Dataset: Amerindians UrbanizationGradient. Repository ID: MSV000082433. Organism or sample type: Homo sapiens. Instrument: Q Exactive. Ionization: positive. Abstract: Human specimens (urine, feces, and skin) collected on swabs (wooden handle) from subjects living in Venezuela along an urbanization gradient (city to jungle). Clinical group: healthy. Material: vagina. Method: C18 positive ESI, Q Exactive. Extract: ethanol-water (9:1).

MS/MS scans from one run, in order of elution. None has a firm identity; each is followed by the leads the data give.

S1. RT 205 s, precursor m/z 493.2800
59.0497 (87) [C3H7O+] | 81.0702 (79) [C6H9+] | 83.0495 (73) [C5H7O+] | 89.0599 (121) | 93.0701 (102) [C7H9+] | 95.0493 (78) [C6H7O+] | 95.0857 (89) [C7H11+] | 97.0650 (78) [C6H9O+] | 97.1011 (112) [C7H13+] | 99.0442 (142) [C5H7O2+] | 107.0858 (145) [C8H11+] | 109.0651 (86) [C7H9O+] | 111.0805 (75) [C7H11O+] | 123.0806 (147) | 125.0963 (257) | 135.0807 (95) [C9H11O+] | 149.0958 (74) [C10H13O+] | 151.0757 (172) [C9H11O2+] | 153.0912 (96) [C9H13O2+] | 165.0914 (87) [C10H13O2+] | 179.0705 (123) [C10H11O3+] | 189.1124 (135) [C9H17O4+] | 227.1281 (507) [C12H19O4+] | 245.1382 (165) [C12H21O5+] | 271.1176 (163) [C13H19O6+] | 441.2110 (144) | 459.2232 (119) | 493.2800 (999) [C27H41O8+ (precursor)]
Result: Tentative composition C27H41O8+.

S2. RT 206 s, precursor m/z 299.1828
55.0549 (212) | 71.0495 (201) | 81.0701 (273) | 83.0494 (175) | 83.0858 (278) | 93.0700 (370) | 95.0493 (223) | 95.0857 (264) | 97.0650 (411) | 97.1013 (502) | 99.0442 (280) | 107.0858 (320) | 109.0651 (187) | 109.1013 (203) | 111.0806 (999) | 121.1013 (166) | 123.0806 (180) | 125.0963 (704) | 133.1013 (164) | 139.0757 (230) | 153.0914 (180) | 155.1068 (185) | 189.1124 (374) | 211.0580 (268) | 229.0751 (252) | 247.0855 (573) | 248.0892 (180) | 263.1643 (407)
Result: By mass alone: 133.1013 C10H13+, 109.1013 C8H13+, 107.0858 C8H11+, 99.0442 C5H7O2+, 97.1013 C7H13+, 97.0650 C6H9O+, 95.0857 C7H11+, 95.0493 C6H7O+, 93.0700 C7H9+, 83.0858 C6H11+, 83.0494 C5H7O+, 81.0701 C6H9+, 71.0495 C4H7O+, 55.0549 C4H7+.

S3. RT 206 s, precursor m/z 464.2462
55.0547 (52) [C4H7+] | 67.0547 (51) [C5H7+] | 83.0858 (74) [C6H11+] | 89.0598 (107) [C4H9O2+] | 93.0700 (143) [C7H9+] | 97.1013 (223) [C7H13+] | 107.0856 (95) [C8H11+] | 111.0805 (101) [C7H11O+] | 121.0649 (150) [C8H9O+] | 123.0805 (59) | 125.0599 (65) [C7H9O2+] | 125.0962 (409) | 133.0864 (62) [C6H13O3+] | 135.0807 (56) [C9H11O+] | 139.0755 (917) [C8H11O2+] | 149.0962 (66) [C10H13O+] | 153.0911 (63) [C9H13O2+] | 165.0909 (57) [C10H13O2+] | 167.0704 (747) [C9H11O3+] | 171.1018 (107) [C9H15O3+] | 185.0811 (120) [C9H13O4+] | 189.1123 (420) [C9H17O4+] | 227.1281 (999) [C12H19O4+] | 241.1073 (212) [C12H17O5+] | 245.1385 (894) [C12H21O5+] | 259.1175 (171) [C12H19O6+] | 411.2010 (243) [C21H31O8+ (2 H2O + NH3 lost)] | 429.2113 (451) [C21H33O9+ (H2O + NH3 lost)]
Result: Tentative composition C21H38NO10+.

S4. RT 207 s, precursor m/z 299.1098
55.0548 (57) [C4H7+] | 69.0703 (48) [C5H9+] | 71.0495 (49) [C4H7O+] | 81.0702 (81) [C6H9+] | 83.0857 (82) [C6H11+] | 93.0701 (111) [C7H9+] | 95.0856 (85) [C7H11+] | 97.0650 (157) [C6H9O+] | 97.1013 (171) [C7H13+] | 99.0442 (94) [C5H7O2+] | 107.0857 (101) [C8H11+] | 109.0649 (59) [C7H9O+] | 109.1013 (54) [C8H13+] | 111.0805 (361) [C7H11O+] | 123.0807 (64) | 125.0962 (210) | 127.1118 (73) [C8H15O+] | 139.0758 (61) [C8H11O2+] | 153.0910 (49) [C9H13O2+] | 155.1069 (88) [C9H15O2+] | 189.1128 (99) [C9H17O4+] | 211.0573 (59) [C8H12NaO5+ (C4H8O2 lost)] | 229.0748 (128) | 245.1536 (47) | 247.0854 (266) | 263.1642 (75) | 271.0807 (54) | 299.1100 (999) [C12H20NaO7+ (precursor)]
Result: [M+Na]+ of C12H20O7, probably Triethyl citrate, CCOC(=O)CC(O)(CC(=O)OCC)C(=O)OCC.
Ranked candidates for C12H20O7 [M+Na]+: Triethyl citrate, CCOC(=O)CC(O)(CC(=O)OCC)C(=O)OCC 78%; none of these 22%

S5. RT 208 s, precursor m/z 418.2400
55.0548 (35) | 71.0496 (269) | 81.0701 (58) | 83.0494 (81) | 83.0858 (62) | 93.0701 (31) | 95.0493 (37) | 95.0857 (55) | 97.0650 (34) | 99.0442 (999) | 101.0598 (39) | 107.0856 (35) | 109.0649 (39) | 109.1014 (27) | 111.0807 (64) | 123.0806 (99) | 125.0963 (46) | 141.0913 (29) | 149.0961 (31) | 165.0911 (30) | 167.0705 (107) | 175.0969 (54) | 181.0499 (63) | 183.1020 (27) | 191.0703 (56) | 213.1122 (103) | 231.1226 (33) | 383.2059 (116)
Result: Ranked ion formulas (unconfirmed): C18H37NNaO8+ (score 0.09, explains 100%). By mass alone: 111.0807 C7H11O+, 99.0442 C5H7O2+, 95.0857 C7H11+, 83.0858 C6H11+, 83.0494 C5H7O+, 81.0701 C6H9+, 71.0496 C4H7O+.

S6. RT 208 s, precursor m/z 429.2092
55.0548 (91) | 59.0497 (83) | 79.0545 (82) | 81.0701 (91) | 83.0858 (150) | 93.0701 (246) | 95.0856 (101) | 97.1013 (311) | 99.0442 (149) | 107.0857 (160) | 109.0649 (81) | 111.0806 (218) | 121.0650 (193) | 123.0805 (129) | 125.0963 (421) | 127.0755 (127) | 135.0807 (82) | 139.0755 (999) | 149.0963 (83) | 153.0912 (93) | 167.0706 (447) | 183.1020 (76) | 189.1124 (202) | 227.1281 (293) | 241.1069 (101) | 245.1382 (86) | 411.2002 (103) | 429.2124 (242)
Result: Ranked ion formulas (unconfirmed): C19H34NaO9+ (score 0.44, explains 100%); C25H33O4S+ (score 0.21, explains 96%). Precursor loses H2O to 411.2002. By mass alone: 149.0963 C10H13O+, 135.0807 C9H11O+, 127.0755 C7H11O2+, 121.0650 C8H9O+, 111.0806 C7H11O+, 109.0649 C7H9O+, 107.0857 C8H11+, 99.0442 C5H7O2+, 97.1013 C7H13+, 95.0856 C7H11+, 93.0701 C7H9+, 83.0858 C6H11+, 81.0701 C6H9+, 79.0545 C6H7+, 59.0497 C3H7O+, 55.0548 C4H7+.

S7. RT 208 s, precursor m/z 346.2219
71.0496 (238) [C4H7O+] | 81.0701 (195) [C6H9+] | 85.0286 (999) [C4H5O2+] | 93.0700 (235) [C7H9+] | 95.0857 (243) [C7H11+] | 97.0649 (219) [C6H9O+] | 99.0443 (205) [C5H7O2+] | 99.0806 (222) [C6H11O+] | 107.0856 (321) [C8H11+] | 109.1014 (178) [C8H13+] | 111.0806 (200) [C7H11O+] | 119.0857 (165) [C9H11+] | 121.1014 (178) | 123.0806 (388) | 125.0963 (479) | 127.1119 (279) [C8H15O+] | 133.1013 (194) [C10H13+] | 141.0912 (251) [C8H13O2+] | 151.1121 (180) [C10H15O+] | 153.0912 (168) [C9H13O2+] | 155.1068 (301) [C9H15O2+] | 163.1121 (657) [C11H15O+] | 249.1851 (507) [C16H25O2+ (CH7NO4 lost)] | 250.1885 (197) | 275.2006 (183) | 293.2112 (248) | 311.1852 (468) [C17H27O5+ (H2O + NH3 lost)] | 311.2215 (206)
Result: Tentative composition C17H32NO6+.

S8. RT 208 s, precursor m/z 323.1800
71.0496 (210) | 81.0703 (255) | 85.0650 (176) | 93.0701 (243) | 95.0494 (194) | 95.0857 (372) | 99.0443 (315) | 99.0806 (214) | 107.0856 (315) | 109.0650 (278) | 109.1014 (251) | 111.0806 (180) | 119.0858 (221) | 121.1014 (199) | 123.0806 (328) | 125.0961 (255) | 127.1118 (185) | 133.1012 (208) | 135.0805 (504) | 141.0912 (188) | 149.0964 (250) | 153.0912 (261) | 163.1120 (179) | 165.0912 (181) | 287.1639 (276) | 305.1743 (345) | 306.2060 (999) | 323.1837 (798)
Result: By mass alone: 163.1120 C11H15O+, 149.0964 C10H13O+, 141.0912 C8H13O2+, 135.0805 C9H11O+, 133.1012 C10H13+, 127.1118 C8H15O+, 119.0858 C9H11+, 111.0806 C7H11O+, 109.1014 C8H13+, 109.0650 C7H9O+, 107.0856 C8H11+, 99.0806 C6H11O+, 99.0443 C5H7O2+, 95.0857 C7H11+, 95.0494 C6H7O+, 93.0701 C7H9+, 85.0650 C5H9O+, 81.0703 C6H9+, 71.0496 C4H7O+.

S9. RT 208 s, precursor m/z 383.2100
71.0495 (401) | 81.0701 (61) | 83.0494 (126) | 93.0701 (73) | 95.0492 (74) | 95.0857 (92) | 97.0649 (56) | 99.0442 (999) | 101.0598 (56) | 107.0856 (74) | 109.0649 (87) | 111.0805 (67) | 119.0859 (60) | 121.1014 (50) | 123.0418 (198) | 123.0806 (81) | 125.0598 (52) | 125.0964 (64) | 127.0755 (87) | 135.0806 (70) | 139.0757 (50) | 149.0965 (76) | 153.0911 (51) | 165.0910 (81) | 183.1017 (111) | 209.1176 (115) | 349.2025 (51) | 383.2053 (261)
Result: Ranked ion formulas (unconfirmed): C17H35O7S+ (score 0.81, explains 94%). Top candidate: [M+H]+ of C17H34O7S. Under C17H35O7S+: assigned ions: 209.1176 C12H17O3+, 183.1017 C10H15O3+, 165.0910 C10H13O2+, 153.0911 C9H13O2+, 149.0965 C10H13O+, 139.0757 C8H11O2+, 135.0806 C9H11O+, 127.0755 C7H11O2+, 125.0598 C7H9O2+, 119.0859 C9H11+, 111.0805 C7H11O+, 109.0649 C7H9O+, 107.0856 C8H11+, 101.0598 C5H9O2+, 99.0442 C5H7O2+, 97.0649 C6H9O+, 95.0857 C7H11+, 95.0492 C6H7O+, 93.0701 C7H9+, 83.0494 C5H7O+, 81.0701 C6H9+, 71.0495 C4H7O+.

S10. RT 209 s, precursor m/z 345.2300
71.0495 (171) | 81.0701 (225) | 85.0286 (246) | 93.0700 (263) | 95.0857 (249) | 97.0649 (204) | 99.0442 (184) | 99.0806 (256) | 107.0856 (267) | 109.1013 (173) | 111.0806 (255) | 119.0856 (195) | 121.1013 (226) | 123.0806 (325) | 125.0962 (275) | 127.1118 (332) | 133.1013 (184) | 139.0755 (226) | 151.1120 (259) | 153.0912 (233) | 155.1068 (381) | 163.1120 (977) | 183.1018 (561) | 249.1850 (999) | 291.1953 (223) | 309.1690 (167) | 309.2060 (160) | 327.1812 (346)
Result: By mass alone: 155.1068 C9H15O2+, 151.1120 C10H15O+, 133.1013 C10H13+, 127.1118 C8H15O+, 119.0856 C9H11+, 111.0806 C7H11O+, 109.1013 C8H13+, 107.0856 C8H11+, 99.0806 C6H11O+, 99.0442 C5H7O2+, 97.0649 C6H9O+, 95.0857 C7H11+, 93.0700 C7H9+, 85.0286 C4H5O2+, 81.0701 C6H9+, 71.0495 C4H7O+.

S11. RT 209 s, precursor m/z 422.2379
55.0548 (101) [C4H7+] | 67.0546 (69) [C5H7+] | 69.0703 (167) [C5H9+] | 81.0701 (74) [C6H9+] | 83.0857 (438) [C6H11+] | 97.0650 (88) [C6H9O+] | 97.1013 (243) [C7H13+] | 107.0856 (100) [C8H11+] | 111.0805 (300) [C7H11O+] | 123.0417 (98) | 125.0599 (93) [C7H9O2+] | 125.0962 (433) | 139.0756 (68) [C8H11O2+] | 143.0704 (438) [C7H11O3+] | 153.0912 (67) [C9H13O2+] | 157.0862 (237) [C8H13O3+] | 161.0811 (148) [C7H13O4+] | 171.1019 (104) [C9H15O3+] | 175.0967 (622) [C8H15O4+] | 189.1123 (468) [C9H17O4+] | 199.0966 (195) [C10H15O4+] | 213.1124 (892) [C11H17O4+] | 217.1074 (595) [C10H17O5+] | 227.1281 (908) [C12H19O4+] | 231.1230 (999) [C11H19O5+] | 245.1385 (864) [C12H21O5+] | 369.1914 (127) [C19H29O7+ (2 H2O + NH3 lost)] | 387.2018 (668) [C19H31O8+ (H2O + NH3 lost)]
Result: Tentative composition C19H36NO9+.

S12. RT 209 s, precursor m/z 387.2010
55.0548 (262) [C4H7+] | 69.0703 (457) [C5H9+] | 79.0545 (162) [C6H7+] | 81.0702 (105) [C6H9+] | 83.0858 (999) [C6H11+] | 93.0701 (112) [C7H9+] | 97.0650 (210) [C6H9O+] | 97.1013 (444) [C7H13+] | 99.0442 (144) [C5H7O2+] | 107.0857 (185) [C8H11+] | 111.0806 (493) [C7H11O+] | 123.0806 (98) | 125.0600 (143) [C7H9O2+] | 125.0962 (548) | 137.0600 (97) [C8H9O2+] | 139.0755 (99) [C8H11O2+] | 143.0705 (711) [C7H11O3+] | 157.0863 (203) [C8H13O3+] | 161.0811 (129) [C7H13O4+] | 167.0706 (152) [C9H11O3+] | 175.0968 (483) [C8H15O4+] | 183.1018 (106) [C10H15O3+] | 189.1125 (302) [C9H17O4+] | 199.0966 (96) [C10H15O4+] | 213.1125 (295) [C11H17O4+] | 227.1282 (248) [C12H19O4+] | 351.2177 (136) | 387.2022 (443) [C19H31O8+ (precursor)]
Result: C19H31O8+; most likely C19H30O8 as [M+H]+. No structure assigned.

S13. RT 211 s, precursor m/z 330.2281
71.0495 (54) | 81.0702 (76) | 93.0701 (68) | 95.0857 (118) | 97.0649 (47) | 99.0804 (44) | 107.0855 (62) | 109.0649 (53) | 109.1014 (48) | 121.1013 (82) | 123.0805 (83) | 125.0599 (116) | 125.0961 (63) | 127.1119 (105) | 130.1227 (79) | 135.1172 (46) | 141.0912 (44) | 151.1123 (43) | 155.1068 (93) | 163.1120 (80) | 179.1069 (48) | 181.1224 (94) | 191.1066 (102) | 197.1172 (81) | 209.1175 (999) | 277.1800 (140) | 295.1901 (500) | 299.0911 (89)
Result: C17H32NO5+; most likely C17H28O5 as [M+NH4]+. No structure assigned. Much of the strong signal is not assigned to this ion.

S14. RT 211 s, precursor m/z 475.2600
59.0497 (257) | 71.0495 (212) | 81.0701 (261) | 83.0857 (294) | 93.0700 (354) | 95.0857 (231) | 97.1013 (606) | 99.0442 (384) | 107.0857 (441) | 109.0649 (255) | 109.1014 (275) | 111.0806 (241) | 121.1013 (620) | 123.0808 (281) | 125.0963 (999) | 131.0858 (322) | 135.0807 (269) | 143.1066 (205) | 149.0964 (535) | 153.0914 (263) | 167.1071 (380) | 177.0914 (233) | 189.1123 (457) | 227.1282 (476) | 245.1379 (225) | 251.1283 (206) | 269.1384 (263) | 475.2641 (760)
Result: Ranked ion formulas (unconfirmed): C29H35N2O4+ (score 0.54, explains 96%). Top candidate: [M+H]+ of C29H34N2O4. Under C29H35N2O4+: peaks explained: 251.1283 C14H19O4+, 227.1282 C12H19O4+, 189.1123 C9H17O4+, 177.0914 C11H13O2+, 167.1071 C10H15O2+, 153.0914 C9H13O2+, 149.0964 C10H13O+, 143.1066 C8H15O2+, 135.0807 C9H11O+, 131.0858 C10H11+, 111.0806 C7H11O+, 109.1014 C8H13+, 109.0649 C7H9O+, 107.0857 C8H11+, 99.0442 C5H7O2+, 97.1013 C7H13+, 95.0857 C7H11+, 93.0700 C7H9+, 83.0857 C6H11+, 81.0701 C6H9+, 71.0495 C4H7O+, 59.0497 C3H7O+.

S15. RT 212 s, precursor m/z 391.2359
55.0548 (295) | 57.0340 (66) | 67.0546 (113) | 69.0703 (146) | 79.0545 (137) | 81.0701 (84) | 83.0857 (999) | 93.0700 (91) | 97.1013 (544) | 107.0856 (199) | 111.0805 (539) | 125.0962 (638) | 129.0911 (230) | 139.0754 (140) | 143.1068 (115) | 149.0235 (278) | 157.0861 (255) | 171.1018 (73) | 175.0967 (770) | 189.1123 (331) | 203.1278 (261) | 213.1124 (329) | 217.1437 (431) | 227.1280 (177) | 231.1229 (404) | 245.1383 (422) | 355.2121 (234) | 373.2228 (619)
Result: By mass alone: 171.1018 C9H15O3+, 157.0861 C8H13O3+, 143.1068 C8H15O2+, 129.0911 C7H13O2+, 111.0805 C7H11O+, 107.0856 C8H11+, 97.1013 C7H13+, 93.0700 C7H9+, 83.0857 C6H11+, 81.0701 C6H9+, 79.0545 C6H7+, 69.0703 C5H9+, 67.0546 C5H7+, 57.0340 C3H5O+, 55.0548 C4H7+.

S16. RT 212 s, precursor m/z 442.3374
57.0341 (72) [C3H5O+] | 59.0497 (999) [C3H7O+] | 89.0599 (37) | 95.0493 (24) | 95.0858 (21) | 99.0442 (40) [C5H7O2+] | 99.0806 (25) | 107.0855 (24) | 109.0649 (22) | 115.0754 (29) | 117.0912 (370) [C6H13O2+] | 123.0805 (27) | 125.0963 (34) | 153.0913 (22) | 175.1332 (126) [C9H19O3+] | 233.1747 (37) | 245.0697 (20) | 425.3102 (33)
Result: [M+NH4]+ of C21H44O8, probably PPG (7), CC(O)COC(C)COC(C)COC(C)COC(C)COC(C)COC(C)CO.
Ranked candidates for C21H44O8 [M+NH4]+: PPG (7), CC(O)COC(C)COC(C)COC(C)COC(C)COC(C)COC(C)CO 71%; CC(O)COCC(C)OCC(C)OCC(C)OCC(C)OCC(C)OCC(C)O 5%; none of these 24%

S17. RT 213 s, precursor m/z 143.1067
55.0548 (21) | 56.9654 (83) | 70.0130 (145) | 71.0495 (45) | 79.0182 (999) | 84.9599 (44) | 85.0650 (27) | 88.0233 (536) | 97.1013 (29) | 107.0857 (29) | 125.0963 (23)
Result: C8H15O2+; most likely C8H14O2 as [M+H]+. No structure assigned. Much of the strong signal is not assigned to this ion.

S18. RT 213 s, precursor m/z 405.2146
55.0548 (77) [C4H7+] | 69.0703 (205) [C5H9+] | 79.0545 (86) [C6H7+] | 81.0702 (100) [C6H9+] | 83.0858 (192) [C6H11+] | 95.0857 (77) [C7H11+] | 97.0649 (125) [C6H9O+] | 97.1014 (317) [C7H13+] | 107.0857 (112) [C8H11+] | 111.0806 (111) [C7H11O+] | 123.0805 (92) | 125.0599 (113) [C7H9O2+] | 125.0962 (457) | 135.0807 (65) [C9H11O+] | 143.0705 (550) [C7H11O3+] | 161.0812 (119) [C7H13O4+] | 171.1019 (76) [C9H15O3+] | 175.0972 (100) [C8H15O4+] | 189.1124 (399) [C9H17O4+] | 199.0966 (341) [C10H15O4+] | 209.1176 (68) [C12H17O3+] | 213.1123 (184) [C11H17O4+] | 217.1074 (236) [C10H17O5+] | 227.1282 (999) [C12H19O4+] | 231.1226 (79) [C11H19O5+] | 245.1387 (275) [C12H21O5+] | 249.1102 (81) | 387.2019 (492) [C19H31O8+ (H2O lost)]
Result: Tentative composition C19H33O9+.

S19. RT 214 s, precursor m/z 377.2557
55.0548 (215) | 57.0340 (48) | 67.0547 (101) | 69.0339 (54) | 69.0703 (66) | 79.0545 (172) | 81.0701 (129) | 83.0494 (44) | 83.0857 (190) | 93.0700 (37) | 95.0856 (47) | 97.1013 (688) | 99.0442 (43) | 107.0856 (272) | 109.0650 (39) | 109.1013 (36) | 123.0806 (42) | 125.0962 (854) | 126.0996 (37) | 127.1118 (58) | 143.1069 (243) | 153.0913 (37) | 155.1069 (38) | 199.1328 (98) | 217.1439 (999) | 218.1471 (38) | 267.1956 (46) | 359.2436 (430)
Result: By mass alone: 143.1069 C8H15O2+, 127.1118 C8H15O+, 107.0856 C8H11+, 97.1013 C7H13+, 83.0857 C6H11+, 81.0701 C6H9+, 79.0545 C6H7+, 69.0703 C5H9+, 69.0339 C4H5O+, 67.0547 C5H7+, 55.0548 C4H7+.
